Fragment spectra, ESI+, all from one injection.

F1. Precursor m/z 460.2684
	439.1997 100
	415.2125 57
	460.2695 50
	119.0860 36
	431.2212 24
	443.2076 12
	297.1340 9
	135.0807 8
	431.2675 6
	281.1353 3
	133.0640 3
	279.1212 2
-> Neutral losses: C2H7N to 415.2125. Low-mass fragments fit 119.0860 C9H11+. No confident formula. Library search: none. RT 0.6 min.

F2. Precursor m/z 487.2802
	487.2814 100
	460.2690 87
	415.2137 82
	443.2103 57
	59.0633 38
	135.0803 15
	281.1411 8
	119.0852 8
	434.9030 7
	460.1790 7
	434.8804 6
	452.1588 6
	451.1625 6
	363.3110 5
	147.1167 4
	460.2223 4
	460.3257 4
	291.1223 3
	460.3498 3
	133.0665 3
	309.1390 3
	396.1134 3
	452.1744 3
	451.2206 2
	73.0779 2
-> Neutral losses: HCN to 460.2690. Low-mass fragments fit 147.1167 C11H15+, 119.0852 C9H11+. No confident formula. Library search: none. RT 0.8 min.

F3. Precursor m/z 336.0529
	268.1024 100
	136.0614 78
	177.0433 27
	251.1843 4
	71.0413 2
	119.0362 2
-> Ion formula probably C11H15KN5O3S+. RT 0.3 min.
Peak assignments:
136.0614 = C5H6N5+

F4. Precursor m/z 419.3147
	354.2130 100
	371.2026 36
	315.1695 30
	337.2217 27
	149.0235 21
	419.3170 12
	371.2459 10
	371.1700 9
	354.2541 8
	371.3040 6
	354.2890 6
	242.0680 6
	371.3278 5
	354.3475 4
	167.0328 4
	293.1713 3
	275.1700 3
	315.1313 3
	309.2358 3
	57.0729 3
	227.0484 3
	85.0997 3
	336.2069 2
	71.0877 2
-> Ion formula probably C26H43O4+. This spectrum alone may not be enough to confirm it. Much of the strong signal is not assigned to this ion. RT 0.1 min.

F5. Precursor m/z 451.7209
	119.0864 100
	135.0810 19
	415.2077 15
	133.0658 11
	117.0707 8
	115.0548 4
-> Low-mass fragments fit 119.0864 C9H11+, 117.0707 C9H9+. No confident formula. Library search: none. RT 0.8 min.

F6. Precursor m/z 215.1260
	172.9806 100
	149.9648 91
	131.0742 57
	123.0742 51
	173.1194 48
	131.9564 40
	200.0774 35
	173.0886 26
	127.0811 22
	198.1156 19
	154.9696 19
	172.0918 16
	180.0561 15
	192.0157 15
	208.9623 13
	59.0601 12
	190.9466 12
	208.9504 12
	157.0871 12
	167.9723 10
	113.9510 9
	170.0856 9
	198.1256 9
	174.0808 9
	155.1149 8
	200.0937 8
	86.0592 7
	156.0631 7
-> Low-mass fragments fit 157.0871 C8H13O3+, 59.0601 C2H7N2+. No confident formula. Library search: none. RT 0.2 min.

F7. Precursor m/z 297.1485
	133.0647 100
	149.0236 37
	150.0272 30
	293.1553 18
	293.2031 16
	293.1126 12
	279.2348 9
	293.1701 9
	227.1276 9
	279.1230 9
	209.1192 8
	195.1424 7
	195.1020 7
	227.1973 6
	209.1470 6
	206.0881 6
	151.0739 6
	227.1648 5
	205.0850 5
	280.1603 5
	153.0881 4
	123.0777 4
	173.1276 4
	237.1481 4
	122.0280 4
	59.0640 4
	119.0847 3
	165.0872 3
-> Likely formula C19H20O3 ([M+H]+, ion C19H21O3+). RT 0.6 min.
Peak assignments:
133.0647 = C9H9O+
149.0236 = C8H5O3+
195.1020 = C11H15O3+
205.0850 = C12H13O3+ (loss of C7H8)

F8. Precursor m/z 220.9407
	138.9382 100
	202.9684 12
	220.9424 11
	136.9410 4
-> Likely inorganic or metal-containing ion. RT 0.4 min.

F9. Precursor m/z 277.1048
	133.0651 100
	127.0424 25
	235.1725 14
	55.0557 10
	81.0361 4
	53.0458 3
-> No confident formula. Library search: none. RT 0.7 min.

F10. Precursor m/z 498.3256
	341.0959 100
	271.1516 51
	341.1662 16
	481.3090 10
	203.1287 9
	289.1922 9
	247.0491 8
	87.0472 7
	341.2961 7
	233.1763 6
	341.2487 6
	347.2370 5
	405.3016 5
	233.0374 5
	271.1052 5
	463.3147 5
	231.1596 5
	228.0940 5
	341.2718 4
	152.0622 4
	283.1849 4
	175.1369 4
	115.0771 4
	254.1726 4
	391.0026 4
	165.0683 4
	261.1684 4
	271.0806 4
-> Ion formula probably C27H48NO5S+. This spectrum alone may not be enough to confirm it. RT 0.2 min.

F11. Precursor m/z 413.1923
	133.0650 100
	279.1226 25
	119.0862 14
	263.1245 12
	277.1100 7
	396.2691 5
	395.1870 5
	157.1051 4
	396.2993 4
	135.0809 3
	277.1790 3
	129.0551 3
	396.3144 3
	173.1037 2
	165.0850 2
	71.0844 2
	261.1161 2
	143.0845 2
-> Likely formula C24H28O6 ([M+H]+, ion C24H29O6+). RT 0.7 min.
Peak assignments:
119.0862 = C9H11+
133.0650 = C9H9O+
279.1226 = C15H19O5+
395.1870 = C24H27O5+ (loss of H2O)

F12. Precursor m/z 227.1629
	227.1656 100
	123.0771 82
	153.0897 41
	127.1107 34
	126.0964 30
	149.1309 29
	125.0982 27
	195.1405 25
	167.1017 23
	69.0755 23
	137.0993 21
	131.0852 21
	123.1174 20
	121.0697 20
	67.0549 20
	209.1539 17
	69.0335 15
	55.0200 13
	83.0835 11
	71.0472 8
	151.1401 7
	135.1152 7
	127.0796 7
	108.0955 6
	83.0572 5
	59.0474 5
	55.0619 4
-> Neutral losses: H2O to 209.1539. Low-mass fragments fit 123.1174 C9H15+, 67.0549 C5H7+. No confident formula. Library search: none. RT 0.6 min.

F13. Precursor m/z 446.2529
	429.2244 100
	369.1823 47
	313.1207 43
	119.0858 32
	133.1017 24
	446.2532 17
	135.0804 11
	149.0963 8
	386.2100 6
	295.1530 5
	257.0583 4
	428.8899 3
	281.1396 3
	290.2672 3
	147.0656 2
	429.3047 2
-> Low-mass fragments fit 133.1017 C10H13+, 119.0858 C9H11+. No confident formula. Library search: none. RT 0.8 min.

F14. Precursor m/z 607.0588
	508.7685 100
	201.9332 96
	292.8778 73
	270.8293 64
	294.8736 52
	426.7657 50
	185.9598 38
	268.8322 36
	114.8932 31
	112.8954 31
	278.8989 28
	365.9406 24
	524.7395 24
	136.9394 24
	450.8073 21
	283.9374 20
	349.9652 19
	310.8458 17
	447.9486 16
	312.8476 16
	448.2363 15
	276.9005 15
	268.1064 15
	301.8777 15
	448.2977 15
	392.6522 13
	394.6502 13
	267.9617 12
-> Likely inorganic or metal-containing ion. RT 0.4 min.

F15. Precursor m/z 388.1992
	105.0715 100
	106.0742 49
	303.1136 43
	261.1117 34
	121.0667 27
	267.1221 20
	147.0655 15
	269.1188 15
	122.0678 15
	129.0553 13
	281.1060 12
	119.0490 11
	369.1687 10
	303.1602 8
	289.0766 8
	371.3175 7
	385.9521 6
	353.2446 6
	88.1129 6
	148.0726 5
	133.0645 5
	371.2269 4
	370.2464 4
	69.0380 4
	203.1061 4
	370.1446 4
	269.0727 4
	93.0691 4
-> Low-mass fragments fit 129.0553 C6H9O3+, 88.1129 C5H14N+. No confident formula. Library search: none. RT 0.5 min.

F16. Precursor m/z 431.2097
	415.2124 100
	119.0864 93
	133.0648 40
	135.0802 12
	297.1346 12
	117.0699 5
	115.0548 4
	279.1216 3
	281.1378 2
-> Low-mass fragments fit 119.0864 C9H11+, 117.0699 C9H9+. No confident formula. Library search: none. RT 0.6 min.

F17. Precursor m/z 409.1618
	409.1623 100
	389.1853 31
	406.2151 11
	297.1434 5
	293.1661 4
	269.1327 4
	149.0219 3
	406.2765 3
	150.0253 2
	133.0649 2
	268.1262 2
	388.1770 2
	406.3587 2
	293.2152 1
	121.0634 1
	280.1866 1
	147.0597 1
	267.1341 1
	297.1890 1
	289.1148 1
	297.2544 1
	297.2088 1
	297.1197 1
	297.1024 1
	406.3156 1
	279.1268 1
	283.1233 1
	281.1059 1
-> Ion formula probably C22H26NaO6+. RT 0.6 min.

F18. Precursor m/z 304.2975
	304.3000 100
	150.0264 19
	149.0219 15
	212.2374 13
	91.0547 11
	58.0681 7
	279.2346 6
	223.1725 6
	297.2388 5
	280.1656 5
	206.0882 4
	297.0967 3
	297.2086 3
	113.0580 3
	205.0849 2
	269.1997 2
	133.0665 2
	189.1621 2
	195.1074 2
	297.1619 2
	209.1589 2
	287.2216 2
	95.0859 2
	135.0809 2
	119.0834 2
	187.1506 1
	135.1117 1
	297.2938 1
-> Low-mass fragments fit 95.0859 C7H11+, 91.0547 C7H7+. No confident formula. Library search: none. RT 0.9 min.

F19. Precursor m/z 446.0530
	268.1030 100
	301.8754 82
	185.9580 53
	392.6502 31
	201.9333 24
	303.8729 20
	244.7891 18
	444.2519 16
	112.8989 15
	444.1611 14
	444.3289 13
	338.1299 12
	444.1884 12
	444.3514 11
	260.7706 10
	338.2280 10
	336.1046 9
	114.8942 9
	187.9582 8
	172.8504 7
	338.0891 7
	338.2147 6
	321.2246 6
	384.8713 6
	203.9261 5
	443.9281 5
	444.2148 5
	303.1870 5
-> [M+H]+ of C20H20BrN3O2S; best candidate, uncertain: O=S(=O)(NCCNCC=Cc1ccc(Br)cc1)c1cccc2cnccc12. RT 0.4 min.

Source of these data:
Organism or sample type: Mus musculus
Genotype: ABCA1/ABCG1 double knockout, macrophage specific (LysM Cre)
Material: retinal tissue
Time: 1 year old
Sex: female
Method: QTOF positive mode
Study: Metabolomics Workbench ST000681 - GNPS - Retinal tissue knockout to study efflux of cholesterol (AGCA1/G1 double KO - TY and LysM cre)
Accession: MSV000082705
